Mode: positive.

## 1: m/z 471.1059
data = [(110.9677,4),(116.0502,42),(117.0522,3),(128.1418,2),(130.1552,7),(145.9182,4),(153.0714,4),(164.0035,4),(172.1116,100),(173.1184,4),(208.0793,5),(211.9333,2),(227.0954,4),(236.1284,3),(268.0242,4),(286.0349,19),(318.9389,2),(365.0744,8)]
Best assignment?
Probably not a sample metabolite as such: aluminium adduct ion, AlC17H25O12Na+. Observed at 7.4 min.

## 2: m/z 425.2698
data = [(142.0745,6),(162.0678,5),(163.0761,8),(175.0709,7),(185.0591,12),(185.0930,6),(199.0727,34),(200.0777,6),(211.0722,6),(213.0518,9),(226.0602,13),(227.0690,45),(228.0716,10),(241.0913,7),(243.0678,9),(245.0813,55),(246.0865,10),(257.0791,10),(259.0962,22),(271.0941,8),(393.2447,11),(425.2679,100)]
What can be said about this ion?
Best ion formula, uncertain: C27H37O4+. Observed at 4.2 min.
Chance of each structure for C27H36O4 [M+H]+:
- COc1cc(O)cc2c1-c1c(O)cc(cc1O)CCCCCCCC=CCCCCC2 (0.15)
- COc1cc(O)cc2c1-c1c(O)cc(cc1O)CCCCCCCCCC=CCCC2 (0.10)
- none of these (0.75)
Peak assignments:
- 425.2679 precursor
- 393.2447 C26H33O3+ (loss of CH4O)
- 271.0941 C16H15O4+
- 259.0962 C15H15O4+
- 257.0791 C15H13O4+
- 245.0813 C14H13O4+
- 243.0678 C14H11O4+
- 227.0690 C14H11O3+
- 185.0591 C12H9O2+
- 163.0761 C10H11O2+

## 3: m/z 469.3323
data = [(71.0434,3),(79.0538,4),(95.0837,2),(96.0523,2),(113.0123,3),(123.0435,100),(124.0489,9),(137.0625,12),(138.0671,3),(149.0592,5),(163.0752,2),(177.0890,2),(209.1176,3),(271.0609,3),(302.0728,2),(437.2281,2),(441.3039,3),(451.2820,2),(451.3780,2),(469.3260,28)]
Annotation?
[M+H]+ of C30H44O4; a weak lead is Oc1cc(O)cc(CCCCCCCC=CCCCCCCCCCc2cc(O)cc(O)c2)c1 or something close to it. Observed at 4.3 min.
Chance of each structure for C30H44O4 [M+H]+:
- Oc1cc(O)cc(CCCCCCCC=CCCCCCCCCCc2cc(O)cc(O)c2)c1 (0.59)
- none of these (0.41)
Peak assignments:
- 469.3260 precursor
- 149.0592 C9H9O2+
- 123.0435 C7H7O2+
- 79.0538 C6H7+

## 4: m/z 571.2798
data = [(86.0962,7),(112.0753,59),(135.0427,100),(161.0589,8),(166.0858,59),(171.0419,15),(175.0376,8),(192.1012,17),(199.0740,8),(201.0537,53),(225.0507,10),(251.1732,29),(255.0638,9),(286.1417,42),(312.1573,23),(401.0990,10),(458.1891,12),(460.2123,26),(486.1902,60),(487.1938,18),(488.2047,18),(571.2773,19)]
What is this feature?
Best ion formula, uncertain: C34H39N2O6+. Observed at 4.0 min.
Chance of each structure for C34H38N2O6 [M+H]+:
- O=C(C1C=CC(c2ccc3c(c2)OCO3)C(C=Cc2ccc3c(c2)OCO3)C1C(=O)N1CCCCC1)N1CCCCC1 (0.39)
- O=C(C1C=CC(c2ccc3c(c2)OCO3)C(C(=O)N2CCCCC2)C1C=Cc1ccc2c(c1)OCO2)N1CCCCC1 (0.04)
- Pipercyclobutanamide A(rel), O=C(C=CC1C(C=Cc2ccc3c(c2)OCO3)C(C(=O)N2CCCCC2)C1c1ccc2c(c1)OCO2)N1CCCCC1 (0.03)
- none of these (0.54)
Peak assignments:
- 571.2773 precursor
- 488.2047 C29H30NO6+ (loss of C5H9N)
- 486.1902 C29H28NO6+ (loss of C5H11N)
- 460.2123 C28H30NO5+
- 401.0990 C24H17O6+
- 312.1573 C19H22NO3+
- 286.1417 C17H20NO3+
- 225.0507 C9H9N2O5+
- 201.0537 C12H9O3+
- 199.0740 C13H11O2+
- 192.1012 C11H14NO2+
- 175.0376 C10H7O3+
- 171.0419 C6H7N2O4+
- 166.0858 C9H12NO2+
- 161.0589 C10H9O2+
- 135.0427 C8H7O2+
- 112.0753 C6H10NO+
- 86.0962 C5H12N+

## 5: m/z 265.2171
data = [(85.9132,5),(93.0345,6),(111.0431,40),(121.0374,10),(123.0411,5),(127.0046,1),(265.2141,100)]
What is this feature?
Best ion formula, uncertain: C17H29O2+. Observed at 4.2 min.
Chance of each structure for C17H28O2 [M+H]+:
- 5-undecylbenzene-1,3-diol, CCCCCCCCCCCc1cc(O)cc(O)c1 (0.26)
- 4-undecylbenzene-1,2-diol, CCCCCCCCCCCc1ccc(O)c(O)c1 (0.05)
- 4-undecoxyphenol, CCCCCCCCCCCOc1ccc(O)cc1 (0.05)
- none of these (0.64)
Peak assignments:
- 265.2141 precursor
- 111.0431 C6H7O2+
- 93.0345 C6H5O+

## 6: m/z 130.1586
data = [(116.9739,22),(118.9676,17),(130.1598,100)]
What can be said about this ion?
Best ion formula, uncertain: C8H20N+. Observed at 5.6 min.

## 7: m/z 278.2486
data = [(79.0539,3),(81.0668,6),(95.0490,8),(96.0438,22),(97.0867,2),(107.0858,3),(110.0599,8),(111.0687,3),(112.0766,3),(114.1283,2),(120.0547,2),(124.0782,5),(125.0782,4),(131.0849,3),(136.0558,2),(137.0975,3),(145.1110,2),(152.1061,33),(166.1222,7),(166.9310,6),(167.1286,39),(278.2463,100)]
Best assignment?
Tentatively the lipid FA 14:3 amide of isobutylamine (C18H31NO, [M+H]+). Observed at 4.3 min.
Peak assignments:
- 278.2463 precursor
- 166.1222 C10H16NO+
- 152.1061 C9H14NO+
- 137.0975 C9H13O+
- 131.0849 C10H11+
- 114.1283 C7H16N+
- 112.0766 C6H10NO+
- 110.0599 C6H8NO+
- 107.0858 C8H11+
- 96.0438 C5H6NO+
- 95.0490 C6H7O+
- 79.0539 C6H7+

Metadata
Instrument: Maxis II HD Bruker q-TOF
Material: (2E,4E)-N-(2-methylpropyl)-6-thiophen-2-ylhexa-2,4-dienamide
Run type: standard
Title: NIH NGC Natural Products 2406 Standards analyzed by untargeted LC-MS/MS in positive ionization mode - part 1
